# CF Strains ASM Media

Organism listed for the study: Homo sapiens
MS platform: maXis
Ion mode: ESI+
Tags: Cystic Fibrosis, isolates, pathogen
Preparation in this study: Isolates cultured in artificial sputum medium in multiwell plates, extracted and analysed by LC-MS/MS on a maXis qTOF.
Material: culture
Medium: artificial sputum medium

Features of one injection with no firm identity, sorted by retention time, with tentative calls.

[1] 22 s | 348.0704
strong (>30%): 136.0617
medium (5-30%): 93.0091 94.8586 97.0766 [C5H9N2+] 135.0296 152.0557 225.8941
weak (<5%): 137.0619 138.0546 153.0457
Identity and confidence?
Likely formula C10H14N5O7P ([M+H]+, ion C10H15N5O7P+). Estimated probability 0.78.
Possible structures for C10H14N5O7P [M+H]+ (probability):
0.30 2'-Adenylic acid, Nc1ncnc2c1ncn2C1OC(CO)C(O)C1OP(=O)(O)O
0.11 3'-AMP, Nc1ncnc2c1ncn2C1OC(CO)C(OP(=O)(O)O)C1O
0.59 not listed

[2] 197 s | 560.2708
strong (>30%): 141.0996 169.0983 [C8H13N2O2+] 245.1129 [C10H17N2O5+]
medium (5-30%): 120.0809 [C8H10N+] 126.0576 148.0574 195.0876 212.1079 [C14H14NO+] 217.1360 246.1142 276.1552 [C11H22N3O5+] 331.2285 [C21H31O3+] 338.6573 392.1792 393.0166 451.8636 508.7704 542.7089
Identity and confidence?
Best ion formula, uncertain: C27H38N5O8+. Estimated probability 0.54.
Possible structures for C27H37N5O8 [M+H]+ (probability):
0.13 CC(N)C(=O)N1CCCC1C(=O)NC(Cc1ccccc1)C(=O)N1CCCC1C(=O)NC(CCC(=O)O)C(=O)O
0.87 not listed

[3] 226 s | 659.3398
strong (>30%): 229.1156 [C5H17N4O6+] 344.1801 491.2501 659.3352 [C32H47N6O9+ (precursor)]
medium (5-30%): 90.8953 120.0817 [C8H10N+] 141.1024 [C7H13N2O+] 169.0987 172.0995 199.1055 217.1314 227.1053 298.1527 316.1711 345.1810 392.1816 [C19H26N3O6+] 413.2159 542.2597 [C27H36N5O7+ (loss of C5H11NO2)]
What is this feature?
Likely formula C32H46N6O9 ([M+H]+, ion C32H47N6O9+). Class: Carboxylic acids and derivatives. This scan alone may not settle the call. Estimated probability 0.93.
Possible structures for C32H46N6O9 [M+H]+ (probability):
0.21 CC(N)C(=O)N1CCCC1C(=O)NC(Cc1ccccc1)C(=O)N1CCCC1C(=O)NC(CCC(=O)O)C(=O)NC(C(=O)O)C(C)C (in silico)
0.79 not listed

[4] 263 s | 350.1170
strong (>30%): 160.0423 [C6H10NO2S+ (loss of C10H10N2O2)]
medium (5-30%): 106.0660 [C7H8N+] 114.0361 [C5H8NS+] 123.1243 131.0025 146.0596 [C9H8NO+] 147.0914 [C9H11N2+] 152.8386 161.0787 166.9763 187.0420 [C8H11O3S+ (loss of C8H9N3O)] 201.0652 [C11H9N2O2+ (loss of C5H11NO2S)] 202.1244 223.0454 226.1571 259.0669 259.1180 272.0952 [C12H18NO4S+ (loss of C4H2N2)]
Which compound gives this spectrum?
Tentatively Ampicillin, CC1(C)SC2C(NC(=O)C(N)c3ccccc3)C(=O)N2C1C(=O)O or a related isomer (C16H19N3O4S, [M+H]+). Class: Lactams. Estimated probability 0.56.
Possible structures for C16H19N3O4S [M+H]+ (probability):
0.56 Ampicillin, CC1(C)SC2C(NC(=O)C(N)c3ccccc3)C(=O)N2C1C(=O)O
0.06 CC1(C)SC(=O)C(NC(=O)C(N)c2ccccc2)=CNC1C(=O)O
0.04 CC1(C(=O)O)CSC2C(NC(=O)C(N)c3ccccc3)C(=O)N2C1
0.34 not listed

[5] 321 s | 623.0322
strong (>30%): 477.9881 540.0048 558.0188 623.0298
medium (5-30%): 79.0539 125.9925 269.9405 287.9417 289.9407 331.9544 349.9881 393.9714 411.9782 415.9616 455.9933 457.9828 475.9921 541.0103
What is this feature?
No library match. Formula: undetermined. By mass alone: 79.0539 C6H7+.

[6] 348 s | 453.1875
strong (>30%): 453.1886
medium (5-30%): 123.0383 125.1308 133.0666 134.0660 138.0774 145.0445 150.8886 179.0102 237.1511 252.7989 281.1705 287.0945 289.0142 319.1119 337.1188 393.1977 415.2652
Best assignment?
Best ion formula, uncertain: C24H30NaO7+. This scan alone may not settle the call.

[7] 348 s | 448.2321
strong (>30%): 133.0657 [C9H9O+]
medium (5-30%): 105.0730 109.0860 128.9531 130.9040 134.0702 143.0952 151.0156 151.0775 170.9954 198.9351 235.1240 239.0528 245.1428 257.1124 279.1174 297.1359 351.0489
What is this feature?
Best ion formula, uncertain: C24H34NO7+. This ion alone may not settle the call. Estimated probability 0.74.

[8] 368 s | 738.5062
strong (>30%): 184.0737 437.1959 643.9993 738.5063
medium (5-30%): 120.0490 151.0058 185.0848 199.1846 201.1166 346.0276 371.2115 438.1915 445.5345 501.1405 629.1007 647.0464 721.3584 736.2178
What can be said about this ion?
Best ion formula, uncertain: C41H73NO8P+.

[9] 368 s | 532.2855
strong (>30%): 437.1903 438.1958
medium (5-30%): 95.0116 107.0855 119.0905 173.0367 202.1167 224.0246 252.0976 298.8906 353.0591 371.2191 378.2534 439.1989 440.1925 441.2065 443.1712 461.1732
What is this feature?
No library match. Formula: undetermined. By mass alone: 107.0855 C8H11+.

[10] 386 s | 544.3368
strong (>30%): 184.0744
medium (5-30%): 59.9873 115.0237 120.9634 125.0019 146.9820 177.1269 [C12H17O+] 184.0318 202.9845 246.1492 [C15H20NO2+] 284.6917 318.2899 330.9753 337.2695 338.2733 358.7069 371.2232 483.2279
Which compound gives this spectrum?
Tentatively the lipid LPC 20:4 (C28H50NO7P, [M+H]+). This scan alone may not settle the call. Estimated probability 0.60.

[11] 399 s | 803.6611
strong (>30%): 184.0725 [C5H15NO4P+]
medium (5-30%): 123.1200 130.0820 131.0770 134.9652 181.0801 184.1046 187.1080 [C8H15N2O3+] 190.1466 294.0921 371.1569 393.1822 437.1786 477.2688 551.2540 611.0247 672.2313 774.3810
Which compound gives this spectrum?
Tentatively the lipid SM 40:0;O4 (C45H93N2O8P, [M+H-H2O]+). This scan alone may not settle the call. Estimated probability 0.69.

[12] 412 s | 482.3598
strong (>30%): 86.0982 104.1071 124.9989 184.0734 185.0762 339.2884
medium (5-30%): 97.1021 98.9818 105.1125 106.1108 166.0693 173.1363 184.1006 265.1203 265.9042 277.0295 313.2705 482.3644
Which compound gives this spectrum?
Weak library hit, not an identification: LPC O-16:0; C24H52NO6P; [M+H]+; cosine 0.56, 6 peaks. Formula: undetermined. By mass alone: 104.1071 C5H14NO+, 97.1021 C7H13+.

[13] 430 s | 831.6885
strong (>30%): 184.0723 [C5H15NO4P+]
medium (5-30%): 184.0073 184.0990 185.0797 [C9H13O4+] 186.0759 203.0352 228.2333 [C14H30NO+] 283.0266 415.7389 454.1944 465.1987 537.6124 [C36H77N2+] 547.3583 548.3028 647.5909 687.6179 737.0267 807.9879
What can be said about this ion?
Tentatively the lipid SM 42:1;O3 (C47H95N2O7P, [M+H]+). This scan alone may not settle the call. Estimated probability 0.69.

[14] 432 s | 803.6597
strong (>30%): 184.0746
medium (5-30%): 98.9817 120.0469 179.0340 [C9H7O4+] 242.2938 371.1540 382.3470 [C27H44N+] 420.2665 425.1628 455.2585 499.0779 511.0772 536.0143 663.6123 [C38H84N2O4P+ (loss of C7H8O3)] 714.2803 741.0963 785.1599 803.6487
What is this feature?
Best ion formula, uncertain: C45H92N2O7P+. This scan alone may not settle the call. Estimated probability 0.76.

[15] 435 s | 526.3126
strong (>30%): 184.0736 [C5H15NO4P+]
medium (5-30%): 95.0872 98.9343 106.0472 125.0013 173.0246 184.1009 185.0745 185.9893 186.0733 227.2025 [C14H27O2+] 241.2276 254.8003 341.3059 [C21H41O3+ (loss of C3H8NO6P)] 342.3064 366.1124 397.0621 468.3972
Best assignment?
Tentatively the lipid LPS 18:0 (C24H48NO9P, [M+H]+). Estimated probability 0.57.
